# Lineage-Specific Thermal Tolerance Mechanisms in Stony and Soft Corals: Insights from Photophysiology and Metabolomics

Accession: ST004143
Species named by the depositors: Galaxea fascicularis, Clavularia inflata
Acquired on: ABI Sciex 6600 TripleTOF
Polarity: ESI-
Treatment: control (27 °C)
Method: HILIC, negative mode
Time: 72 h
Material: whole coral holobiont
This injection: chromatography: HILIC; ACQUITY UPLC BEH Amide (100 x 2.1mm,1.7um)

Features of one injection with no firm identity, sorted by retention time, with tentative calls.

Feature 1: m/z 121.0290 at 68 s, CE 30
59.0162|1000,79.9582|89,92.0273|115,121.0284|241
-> Best ion formula, uncertain: C7H5O2-. A better scan would help confirm this. Some main peaks are unassigned, so the spectrum may be mixed.

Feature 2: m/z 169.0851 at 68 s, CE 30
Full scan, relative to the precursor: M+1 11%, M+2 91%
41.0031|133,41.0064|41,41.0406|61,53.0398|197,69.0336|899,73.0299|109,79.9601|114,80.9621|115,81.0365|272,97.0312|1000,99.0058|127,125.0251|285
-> Best ion formula, uncertain: C9H13O3-. Possibly formed in the source. Some main peaks are unassigned, so the spectrum may be mixed.

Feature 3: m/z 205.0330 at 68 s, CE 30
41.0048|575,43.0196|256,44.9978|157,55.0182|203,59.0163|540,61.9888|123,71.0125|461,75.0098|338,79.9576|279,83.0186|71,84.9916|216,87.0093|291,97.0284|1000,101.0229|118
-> Fragments with one fitting formula: 75.0098 C2H3O3-, 55.0182 C3H3O-, 43.0196 C2H3O-. No formula scored well. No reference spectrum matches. The spectrum may be mixed.

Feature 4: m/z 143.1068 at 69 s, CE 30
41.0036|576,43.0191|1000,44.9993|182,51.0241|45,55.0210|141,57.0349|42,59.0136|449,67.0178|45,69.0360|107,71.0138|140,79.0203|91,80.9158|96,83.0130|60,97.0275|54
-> Best ion formula, uncertain: C8H15O2-. Confidence 0.86. The spectrum may be mixed.
Peak assignments: 41.0036 C2HO-; 43.0191 C2H3O-; 44.9993 CHO2- loss of C7H14; 51.0241 C4H3- loss of C4H12O2; 57.0349 C3H5O- loss of C5H10O; 59.0136 C2H3O2- loss of C6H12; 67.0178 C4H3O- loss of C4H12O; 71.0138 C3H3O2- loss of C5H12

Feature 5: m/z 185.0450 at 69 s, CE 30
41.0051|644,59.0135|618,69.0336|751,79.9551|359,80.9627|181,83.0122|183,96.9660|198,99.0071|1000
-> Best ion formula, uncertain: C8H9O5-. Another ion of the same compound would help confirm this. Some main peaks are unassigned, so the spectrum may be mixed. The spectrum may be mixed.

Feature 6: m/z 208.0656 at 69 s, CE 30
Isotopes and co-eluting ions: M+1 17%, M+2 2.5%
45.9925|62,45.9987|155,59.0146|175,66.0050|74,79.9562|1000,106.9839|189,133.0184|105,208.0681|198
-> C7H14NO4S-; most likely C7H15NO4S as [M-H]-. No structure assigned. A better scan would help confirm this. Confidence 0.91.
Peak assignments: 59.0146 C2H3O2-

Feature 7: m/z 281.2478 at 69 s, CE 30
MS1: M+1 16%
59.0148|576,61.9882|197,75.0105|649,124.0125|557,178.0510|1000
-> Best ion formula, uncertain: C18H33O2-.

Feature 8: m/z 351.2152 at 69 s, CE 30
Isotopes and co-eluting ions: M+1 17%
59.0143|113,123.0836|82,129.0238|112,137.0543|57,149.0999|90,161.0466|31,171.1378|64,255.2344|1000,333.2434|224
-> Composition C20H31O5-; not identified further. A better scan would help confirm this.

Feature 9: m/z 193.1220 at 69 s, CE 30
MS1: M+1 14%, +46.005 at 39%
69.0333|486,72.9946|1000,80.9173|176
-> Best ion formula, uncertain: C12H17O2-. A better scan would help confirm this. Some main peaks are unassigned, so the spectrum may be mixed.

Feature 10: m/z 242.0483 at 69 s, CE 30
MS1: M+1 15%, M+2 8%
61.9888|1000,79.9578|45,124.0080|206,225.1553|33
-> Best ion formula, uncertain: C10H10NO6-. The selected precursor is its M+2 isotope peak. Confidence 0.90.

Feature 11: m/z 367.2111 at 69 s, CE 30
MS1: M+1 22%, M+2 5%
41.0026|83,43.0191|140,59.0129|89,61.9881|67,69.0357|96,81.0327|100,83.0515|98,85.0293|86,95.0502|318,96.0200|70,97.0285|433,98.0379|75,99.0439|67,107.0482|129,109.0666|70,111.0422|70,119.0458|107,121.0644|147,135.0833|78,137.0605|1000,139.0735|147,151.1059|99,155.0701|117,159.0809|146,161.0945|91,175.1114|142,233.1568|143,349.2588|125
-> C20H31O6-; most likely C20H32O6 as [M-H]-. No structure assigned. Confidence 0.89.
Peak assignments: 41.0026 C2HO-; 43.0191 C2H3O-; 59.0129 C2H3O2-; 69.0357 C4H5O-; 85.0293 C4H5O2-; 95.0502 C6H7O-; 97.0285 C5H5O2-; 99.0439 C5H7O2-; 109.0666 C7H9O-; 137.0605 C8H9O2-; 155.0701 C8H11O3-; 159.0809 C11H11O-; 175.1114 C12H15O-

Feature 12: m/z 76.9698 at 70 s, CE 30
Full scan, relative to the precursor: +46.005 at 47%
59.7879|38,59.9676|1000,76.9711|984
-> Composition CHO2S-; not identified further. Another ion of the same compound would help confirm this. Confidence 0.97.

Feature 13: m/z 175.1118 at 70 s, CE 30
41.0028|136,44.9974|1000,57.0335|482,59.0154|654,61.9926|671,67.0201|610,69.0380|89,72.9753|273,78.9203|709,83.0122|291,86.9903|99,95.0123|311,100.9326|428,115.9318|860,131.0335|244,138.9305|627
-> Best ion formula, uncertain: C12H15O-. Possibly formed in the source. Some main peaks are unassigned, so the spectrum may be mixed. The spectrum may be mixed.

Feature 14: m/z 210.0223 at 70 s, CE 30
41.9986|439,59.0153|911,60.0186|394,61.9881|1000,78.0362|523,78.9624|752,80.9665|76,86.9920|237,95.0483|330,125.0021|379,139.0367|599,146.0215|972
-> Best ion formula, uncertain: C9H8NO3S-. A better scan would help confirm this.

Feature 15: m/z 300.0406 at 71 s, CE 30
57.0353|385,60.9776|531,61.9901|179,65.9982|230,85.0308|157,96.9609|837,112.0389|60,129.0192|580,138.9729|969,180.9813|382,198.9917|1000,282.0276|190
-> Losses from the precursor: C8H13NO5 to 96.9609. Fragments with one fitting formula: 57.0353 C3H5O-. Formula candidates: C8H16NO7P2-, score 0.40. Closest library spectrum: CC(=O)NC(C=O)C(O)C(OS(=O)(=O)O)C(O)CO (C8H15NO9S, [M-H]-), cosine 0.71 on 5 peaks; too weak to name it.

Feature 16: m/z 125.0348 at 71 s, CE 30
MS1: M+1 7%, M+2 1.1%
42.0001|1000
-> Composition C5H5N2O2-; not identified further. A better scan would help confirm this. Some main peaks are unassigned, so the spectrum may be mixed.

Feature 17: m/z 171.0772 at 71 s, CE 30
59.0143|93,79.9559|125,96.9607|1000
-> Composition C7H11N2O3-; not identified further. A better scan would help confirm this. Some main peaks are unassigned, so the spectrum may be mixed. The spectrum may be mixed.

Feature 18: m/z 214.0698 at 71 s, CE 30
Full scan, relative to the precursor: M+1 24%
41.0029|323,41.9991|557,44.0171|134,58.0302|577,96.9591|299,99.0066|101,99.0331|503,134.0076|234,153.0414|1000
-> Fragments with one fitting formula: 58.0302 C2H4NO-, 41.0029 C2HO-. No formula scored well. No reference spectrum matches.

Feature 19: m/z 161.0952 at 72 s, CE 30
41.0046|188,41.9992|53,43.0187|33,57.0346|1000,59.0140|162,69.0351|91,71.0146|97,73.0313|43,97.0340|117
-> Fragments with one fitting formula: 71.0146 C3H3O2-, 69.0351 C4H5O-, 59.0140 C2H3O2-, 57.0346 C3H5O-. No formula scored well. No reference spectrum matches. The spectrum may be mixed.
